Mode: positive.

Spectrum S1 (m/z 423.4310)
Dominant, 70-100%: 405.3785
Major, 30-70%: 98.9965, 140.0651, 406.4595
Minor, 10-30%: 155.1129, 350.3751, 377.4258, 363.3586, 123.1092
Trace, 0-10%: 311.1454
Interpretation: Best ion formula, uncertain: C27H55N2O+. A better scan would help confirm this. Some main peaks are unassigned, so the spectrum may be mixed. RT 1995 s.

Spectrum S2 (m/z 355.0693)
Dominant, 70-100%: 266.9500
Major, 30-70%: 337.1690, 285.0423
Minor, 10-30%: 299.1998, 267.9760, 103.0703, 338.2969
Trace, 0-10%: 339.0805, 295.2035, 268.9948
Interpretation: Likely siloxane background ion. A better scan would help confirm this. Estimated probability 0.93. RT 2034 s.

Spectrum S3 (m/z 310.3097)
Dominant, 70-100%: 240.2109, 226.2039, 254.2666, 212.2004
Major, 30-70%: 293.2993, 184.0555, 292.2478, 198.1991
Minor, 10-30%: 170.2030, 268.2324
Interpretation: Best ion formula, uncertain: C20H40NO+. RT 1956 s.

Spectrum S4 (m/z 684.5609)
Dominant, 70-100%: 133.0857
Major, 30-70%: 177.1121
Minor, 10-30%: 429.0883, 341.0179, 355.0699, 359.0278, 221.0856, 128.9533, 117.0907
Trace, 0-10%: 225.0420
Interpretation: Likely siloxane background ion. Estimated probability 0.95. RT 1971 s.

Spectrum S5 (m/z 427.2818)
Dominant, 70-100%: 269.1149 [C15H18NaO3+ (loss of C10H22O)]
Major, 30-70%: 315.2284 [C19H32NaO2+ (loss of C6H8O2)], 287.1738, 409.2769
Minor, 10-30%: 184.9985, 367.2237 [C22H32NaO3+ (loss of C3H8O)], 369.0067, 297.1760, 128.9289, 410.1548
Interpretation: Best ion formula, uncertain: C25H40NaO4+. This ion alone may not settle the call. Estimated probability 0.60. RT 2065 s.

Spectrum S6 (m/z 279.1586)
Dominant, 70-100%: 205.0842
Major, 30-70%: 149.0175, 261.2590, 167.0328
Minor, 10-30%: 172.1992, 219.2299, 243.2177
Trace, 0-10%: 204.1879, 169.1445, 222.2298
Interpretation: Best ion formula, uncertain: C16H23O4+. RT 2035 s.

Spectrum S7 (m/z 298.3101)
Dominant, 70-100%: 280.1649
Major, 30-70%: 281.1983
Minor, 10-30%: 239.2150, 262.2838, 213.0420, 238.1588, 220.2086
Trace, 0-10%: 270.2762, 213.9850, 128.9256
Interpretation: Best ion formula, uncertain: C19H40NO+. RT 2031 s.

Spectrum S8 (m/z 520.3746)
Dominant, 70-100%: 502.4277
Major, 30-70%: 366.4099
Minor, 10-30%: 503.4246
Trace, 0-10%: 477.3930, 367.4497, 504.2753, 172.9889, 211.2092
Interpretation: The ion is C27H55NO6P+. A better scan would help confirm this. Some main peaks are unassigned, so the spectrum may be mixed. RT 2010 s.

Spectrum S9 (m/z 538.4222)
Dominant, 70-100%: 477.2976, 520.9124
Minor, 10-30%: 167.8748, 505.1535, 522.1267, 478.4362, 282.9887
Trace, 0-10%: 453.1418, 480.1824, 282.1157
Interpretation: The ion is C28H61NO6P+. A better scan would help confirm this. RT 1974 s.

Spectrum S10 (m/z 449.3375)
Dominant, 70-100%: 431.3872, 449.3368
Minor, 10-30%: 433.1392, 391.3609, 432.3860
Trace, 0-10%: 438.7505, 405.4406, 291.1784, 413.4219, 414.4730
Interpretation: Best ion formula, uncertain: C26H45N2O4+. A better scan would help confirm this. Some main peaks are unassigned, so the spectrum may be mixed. RT 2053 s.

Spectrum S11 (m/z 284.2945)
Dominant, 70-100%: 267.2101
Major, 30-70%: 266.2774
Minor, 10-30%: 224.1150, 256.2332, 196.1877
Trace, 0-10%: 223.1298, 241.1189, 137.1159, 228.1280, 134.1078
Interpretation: Best ion formula, uncertain: C18H38NO+. RT 2045 s.

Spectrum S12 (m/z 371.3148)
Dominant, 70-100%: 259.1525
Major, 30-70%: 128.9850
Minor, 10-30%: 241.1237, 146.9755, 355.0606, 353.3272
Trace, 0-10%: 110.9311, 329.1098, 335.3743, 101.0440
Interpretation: The ion is C22H43O4+. A better scan would help confirm this. Some main peaks are unassigned, so the spectrum may be mixed. RT 1986 s.

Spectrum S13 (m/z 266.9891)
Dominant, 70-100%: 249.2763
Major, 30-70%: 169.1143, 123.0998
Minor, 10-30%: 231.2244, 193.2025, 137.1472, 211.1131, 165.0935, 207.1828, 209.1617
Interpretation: Likely inorganic or metal-containing ion. A better scan would help confirm this. Estimated probability 0.78. RT 2063 s.

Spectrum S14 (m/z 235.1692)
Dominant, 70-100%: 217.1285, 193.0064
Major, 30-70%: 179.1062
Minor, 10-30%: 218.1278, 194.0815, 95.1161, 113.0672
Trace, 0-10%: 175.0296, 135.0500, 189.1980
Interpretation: Best ion formula, uncertain: C15H23O2+. A better scan would help confirm this. Some main peaks are unassigned, so the spectrum may be mixed. RT 2054 s.

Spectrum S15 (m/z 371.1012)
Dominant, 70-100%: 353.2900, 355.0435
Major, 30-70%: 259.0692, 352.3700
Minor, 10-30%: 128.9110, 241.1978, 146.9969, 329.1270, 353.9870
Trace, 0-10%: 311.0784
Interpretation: Likely siloxane background ion. A better scan would help confirm this. Estimated probability 0.93. RT 2056 s.

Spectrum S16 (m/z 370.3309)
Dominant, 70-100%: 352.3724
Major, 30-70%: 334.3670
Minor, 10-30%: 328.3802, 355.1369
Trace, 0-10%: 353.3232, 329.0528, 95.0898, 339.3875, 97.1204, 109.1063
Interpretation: The ion is C22H44NO3+. A better scan would help confirm this. Some main peaks are unassigned, so the spectrum may be mixed. RT 1993 s.

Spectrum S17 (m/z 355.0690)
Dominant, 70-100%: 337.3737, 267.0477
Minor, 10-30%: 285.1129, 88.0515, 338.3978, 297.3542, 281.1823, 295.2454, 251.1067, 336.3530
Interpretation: Likely siloxane background ion. A better scan would help confirm this. Estimated probability 0.93. RT 1964 s.

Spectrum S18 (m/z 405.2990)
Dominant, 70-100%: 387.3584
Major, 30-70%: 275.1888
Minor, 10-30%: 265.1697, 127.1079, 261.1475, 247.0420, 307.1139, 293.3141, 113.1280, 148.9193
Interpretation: Best ion formula, uncertain: C25H41O4+. A better scan would help confirm this. Some main peaks are unassigned, so the spectrum may be mixed. RT 2038 s.

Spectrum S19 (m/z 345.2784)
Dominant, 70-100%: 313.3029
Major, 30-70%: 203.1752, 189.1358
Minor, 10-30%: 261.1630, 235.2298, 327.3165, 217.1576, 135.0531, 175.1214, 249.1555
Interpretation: The ion is C23H37O2+. A better scan would help confirm this. RT 2027 s.

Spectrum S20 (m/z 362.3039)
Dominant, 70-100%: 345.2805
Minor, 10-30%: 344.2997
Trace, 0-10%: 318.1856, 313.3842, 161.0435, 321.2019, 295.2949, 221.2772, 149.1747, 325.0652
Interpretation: Best ion formula, uncertain: C23H40NO2+. RT 2021 s.

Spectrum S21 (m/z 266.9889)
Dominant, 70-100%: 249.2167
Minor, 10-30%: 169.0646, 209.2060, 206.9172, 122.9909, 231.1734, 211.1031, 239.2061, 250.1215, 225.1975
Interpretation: Likely inorganic or metal-containing ion. A better scan would help confirm this. Estimated probability 0.78. RT 1976 s.

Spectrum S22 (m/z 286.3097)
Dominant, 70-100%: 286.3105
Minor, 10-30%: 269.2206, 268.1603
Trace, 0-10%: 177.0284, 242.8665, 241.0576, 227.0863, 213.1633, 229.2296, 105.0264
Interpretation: Best ion formula, uncertain: C18H40NO+. A better scan would help confirm this. RT 1977 s.

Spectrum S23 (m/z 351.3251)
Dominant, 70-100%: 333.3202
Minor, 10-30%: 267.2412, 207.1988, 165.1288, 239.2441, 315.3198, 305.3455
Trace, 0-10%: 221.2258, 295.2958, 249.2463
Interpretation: The ion is C23H43O2+. A better scan would help confirm this. Some main peaks are unassigned, so the spectrum may be mixed. RT 2026 s.

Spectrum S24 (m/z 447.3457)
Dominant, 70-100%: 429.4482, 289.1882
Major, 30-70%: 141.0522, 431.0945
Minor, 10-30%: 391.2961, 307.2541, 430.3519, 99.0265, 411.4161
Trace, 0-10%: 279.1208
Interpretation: Best ion formula, uncertain: C28H47O4+. A better scan would help confirm this. Some main peaks are unassigned, so the spectrum may be mixed. RT 1968 s.

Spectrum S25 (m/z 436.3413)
Dominant, 70-100%: 149.0232 [C8H5O3+]
Minor, 10-30%: 167.0340 [C8H7O4+], 98.9838, 128.9534
Trace, 0-10%: 365.2061, 331.7297, 110.1150
Interpretation: Ion C26H46NO4+, likely [M+NH4]+ of C26H42O4; structure open. Class: Benzene and substituted derivatives. Estimated probability 0.81. RT 1951 s.
Ranked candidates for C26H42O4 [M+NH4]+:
Dinonyl phthalate, CCCCCCCCCOC(=O)c1ccccc1C(=O)OCCCCCCCCC: 0.10
dinonan-2-yl benzene-1,3-dicarboxylate, CCCCCCCC(C)OC(=O)c1cccc(C(=O)OC(C)CCCCCCC)c1: 0.03
Di(2,6-dimethyl-4-heptyl) phthalate, CC(C)CC(CC(C)C)OC(=O)c1ccccc1C(=O)OC(CC(C)C)CC(C)C: 0.03
not listed: 0.84

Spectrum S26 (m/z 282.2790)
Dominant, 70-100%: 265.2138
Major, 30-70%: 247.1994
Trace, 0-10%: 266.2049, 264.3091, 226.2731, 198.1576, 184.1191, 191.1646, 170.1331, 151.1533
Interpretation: Best ion formula, uncertain: C18H36NO+. A better scan would help confirm this. Some main peaks are unassigned, so the spectrum may be mixed. RT 2025 s.

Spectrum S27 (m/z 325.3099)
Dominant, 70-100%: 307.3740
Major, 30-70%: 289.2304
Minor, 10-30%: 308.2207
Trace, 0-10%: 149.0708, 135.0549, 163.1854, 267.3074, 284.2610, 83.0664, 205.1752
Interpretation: The ion is C21H41O2+. A better scan would help confirm this. RT 2019 s.

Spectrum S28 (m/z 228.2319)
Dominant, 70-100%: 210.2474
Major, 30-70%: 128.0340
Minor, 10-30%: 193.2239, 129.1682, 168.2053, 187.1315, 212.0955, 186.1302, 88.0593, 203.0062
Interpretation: Best ion formula, uncertain: C14H30NO+. Some main peaks are unassigned, so the spectrum may be mixed. RT 2009 s.

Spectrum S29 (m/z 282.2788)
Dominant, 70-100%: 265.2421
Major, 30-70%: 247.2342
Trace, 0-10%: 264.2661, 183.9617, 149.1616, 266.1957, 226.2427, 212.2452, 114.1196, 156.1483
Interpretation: Best ion formula, uncertain: C18H36NO+. A better scan would help confirm this. RT 1961 s.

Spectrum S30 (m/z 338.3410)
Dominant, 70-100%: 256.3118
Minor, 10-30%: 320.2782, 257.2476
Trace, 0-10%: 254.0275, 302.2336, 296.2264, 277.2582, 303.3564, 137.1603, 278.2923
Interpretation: The ion is C22H44NO+. A better scan would help confirm this. RT 2029 s.

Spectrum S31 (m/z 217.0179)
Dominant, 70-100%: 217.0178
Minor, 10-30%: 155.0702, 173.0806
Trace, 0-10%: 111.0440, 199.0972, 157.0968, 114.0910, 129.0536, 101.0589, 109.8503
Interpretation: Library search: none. No confident formula. By mass alone: 111.0440 C6H7O2+. RT 1980 s.

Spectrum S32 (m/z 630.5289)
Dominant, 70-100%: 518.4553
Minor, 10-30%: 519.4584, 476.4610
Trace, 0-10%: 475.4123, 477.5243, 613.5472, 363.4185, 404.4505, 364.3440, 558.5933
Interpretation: Likely inorganic or metal-containing ion. A better scan would help confirm this. Estimated probability 0.78. RT 1984 s.

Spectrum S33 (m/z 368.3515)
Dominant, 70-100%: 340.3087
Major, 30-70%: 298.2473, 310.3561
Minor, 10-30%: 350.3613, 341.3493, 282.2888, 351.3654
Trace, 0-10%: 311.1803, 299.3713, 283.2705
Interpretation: The ion is C23H46NO2+. A better scan would help confirm this. Some main peaks are unassigned, so the spectrum may be mixed. RT 2030 s.

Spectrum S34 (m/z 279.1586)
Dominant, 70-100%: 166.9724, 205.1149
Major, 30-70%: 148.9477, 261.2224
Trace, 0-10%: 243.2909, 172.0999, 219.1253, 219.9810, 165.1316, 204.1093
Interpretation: The ion is C16H23O4+. A better scan would help confirm this. Some main peaks are unassigned, so the spectrum may be mixed. RT 1971 s.

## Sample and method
Organism or sample type: Homo sapiens
Mass spectrometer: LTQ Orbitrap Velos
Method: lipidomics, positive mode
Material: Calu-3 2B4 cells
Time: 0 hours
Treatment: mock infection
Title: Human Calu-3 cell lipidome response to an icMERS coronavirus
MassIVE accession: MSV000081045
